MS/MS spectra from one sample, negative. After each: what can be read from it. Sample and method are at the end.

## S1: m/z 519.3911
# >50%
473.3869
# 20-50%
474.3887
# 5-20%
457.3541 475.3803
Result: Ion formula probably C28H55O8-. Retention 9.9 min.
Fragment ions: 473.3869 = C27H53O6-; 457.3541 = C26H49O6-

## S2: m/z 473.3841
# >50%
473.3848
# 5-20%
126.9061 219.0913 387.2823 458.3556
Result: Ion formula probably C27H53O6-. Another ion of the same compound would help confirm this. Retention 9.7 min.

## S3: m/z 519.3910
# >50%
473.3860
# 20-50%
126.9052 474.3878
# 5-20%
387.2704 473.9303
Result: Ion formula probably C28H55O8-. Retention 9.5 min.
Fragment ions: 473.3860 = C27H53O6-

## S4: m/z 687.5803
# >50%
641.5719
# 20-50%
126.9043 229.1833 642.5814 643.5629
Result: Ion formula probably C40H79O8-. A better scan would help confirm this. Retention 9.6 min.
Fragment ions: 641.5719 = C39H77O6-

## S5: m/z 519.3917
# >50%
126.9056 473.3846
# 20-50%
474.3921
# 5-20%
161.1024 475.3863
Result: Ion formula probably C28H55O8-. Retention 9.4 min.
Fragment ions: 473.3846 = C27H53O6-

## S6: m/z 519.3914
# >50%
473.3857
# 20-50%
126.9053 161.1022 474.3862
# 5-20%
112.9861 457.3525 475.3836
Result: Ion formula C28H55O8-; adduct and structure open. A better scan would help confirm this. Much of the strong signal is not assigned to this ion. Retention 9.6 min.

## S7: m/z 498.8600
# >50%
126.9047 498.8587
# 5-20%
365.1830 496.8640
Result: Likely inorganic or metal-containing ion. A better scan would help confirm this. Retention 9.8 min.

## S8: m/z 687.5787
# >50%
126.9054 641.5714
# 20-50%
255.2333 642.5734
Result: Ion formula probably C40H79O8-. A better scan would help confirm this. Much of the strong signal is not assigned to this ion. Retention 9.4 min.

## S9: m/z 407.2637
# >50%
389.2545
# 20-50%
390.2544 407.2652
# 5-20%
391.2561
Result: Ion formula C20H39O8-; adduct and structure open. A better scan would help confirm this. Retention 9.2 min.
Fragment ions: 407.2652 = precursor; 389.2545 = C20H37O7-

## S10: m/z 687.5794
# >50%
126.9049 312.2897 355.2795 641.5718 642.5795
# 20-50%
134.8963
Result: Ion formula probably C40H79O8-. A better scan would help confirm this. Much of the strong signal is not assigned to this ion. Retention 9.3 min.

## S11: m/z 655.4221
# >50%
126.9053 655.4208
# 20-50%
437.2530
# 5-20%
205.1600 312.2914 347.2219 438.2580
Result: Ion formula probably C39H59O8-. A better scan would help confirm this. Retention 9.2 min.

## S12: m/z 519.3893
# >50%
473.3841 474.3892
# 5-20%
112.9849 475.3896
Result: Ion formula C28H55O8-; adduct and structure open. A better scan would help confirm this. Retention 9.8 min.

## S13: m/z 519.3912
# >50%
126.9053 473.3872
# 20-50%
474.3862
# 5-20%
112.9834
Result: Ion formula probably C28H55O8-. Much of the strong signal is not assigned to this ion. Retention 9.4 min.

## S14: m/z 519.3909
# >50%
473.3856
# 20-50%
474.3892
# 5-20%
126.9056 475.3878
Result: Ion formula C28H55O8-; adduct and structure open. A better scan would help confirm this. Retention 9.7 min.
Fragment ions: 473.3856 = C27H53O6-

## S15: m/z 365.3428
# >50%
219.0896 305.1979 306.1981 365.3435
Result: Ion formula probably C24H45O2-. Much of the strong signal is not assigned to this ion. Retention 9.8 min.

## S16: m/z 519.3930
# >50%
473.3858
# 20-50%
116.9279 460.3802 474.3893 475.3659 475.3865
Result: Ion formula C28H55O8-; adduct and structure open. A better scan would help confirm this. Retention 9.3 min.

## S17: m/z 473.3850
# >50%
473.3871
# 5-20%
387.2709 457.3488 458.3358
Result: Ion formula probably C27H53O6-. Another ion of the same compound would help confirm this. Retention 9.9 min.

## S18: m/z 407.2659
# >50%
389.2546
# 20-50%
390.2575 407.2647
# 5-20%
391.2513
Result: Ion formula probably C20H39O8-. A better scan would help confirm this. Retention 9.4 min.
Fragment ions: 407.2647 = precursor; 389.2546 = C20H37O7-

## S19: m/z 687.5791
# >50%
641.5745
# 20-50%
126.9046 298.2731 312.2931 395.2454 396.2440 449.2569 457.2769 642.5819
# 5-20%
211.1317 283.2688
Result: Ion formula probably C40H79O8-. A better scan would help confirm this. Much of the strong signal is not assigned to this ion. Retention 9.9 min.

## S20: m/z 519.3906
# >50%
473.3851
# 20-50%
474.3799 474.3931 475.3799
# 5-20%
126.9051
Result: Ion formula probably C28H55O8-. Retention 9.5 min.
Fragment ions: 473.3851 = C27H53O6-

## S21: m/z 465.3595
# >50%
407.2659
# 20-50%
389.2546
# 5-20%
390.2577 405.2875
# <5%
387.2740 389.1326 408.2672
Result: Ion formula probably C28H49O5-. Another ion of the same compound would help confirm this. Much of the strong signal is not assigned to this ion. Retention 9.5 min.

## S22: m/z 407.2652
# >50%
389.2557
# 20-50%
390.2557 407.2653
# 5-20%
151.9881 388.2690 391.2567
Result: Ion formula probably C20H39O8-. A better scan would help confirm this. Retention 9.4 min.
Fragment ions: 407.2653 = precursor; 389.2557 = C20H37O7-

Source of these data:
Organism: Asparagopsis taxiformis
Instrument: Bruker timsTOF
This injection: material: gametophyte thalli; time: Winter; sampling year: 2023; chromatography: Reversed phase; Phenomenex Kinetex C18 (50 x 2.1mm,1.7um); fractiontype: B'
Dataset: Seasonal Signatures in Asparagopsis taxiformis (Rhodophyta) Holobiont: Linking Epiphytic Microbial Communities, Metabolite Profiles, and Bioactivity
